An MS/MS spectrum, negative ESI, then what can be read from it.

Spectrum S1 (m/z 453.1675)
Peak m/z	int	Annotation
59.014	0.03
65.003	0.08	C4HO-
117.035	0.71	C8H5O-
119.050	0.06	C8H7O-
134.025	0.05	C7H4NO2-
159.045	0.04
161.024	0.05	C9H5O3-
164.035	0.04	C8H6NO3-
182.037	0.04
183.045	0.19	C12H7O2-
185.025	0.15
227.035	1.00	C13H7O4-
228.038	0.08
254.046	0.38	C14H8NO4-
350.140	0.05	C21H20NO4-
393.147	0.10	C22H21N2O5-
425.173	0.17	C23H25N2O6-
453.167	1.00	precursor
-> Ion formula probably C24H25N2O7-. Collision energy 27.5.

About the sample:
Source given for the study: Scutellaria barbata
Instrument: Q Exactive
Project: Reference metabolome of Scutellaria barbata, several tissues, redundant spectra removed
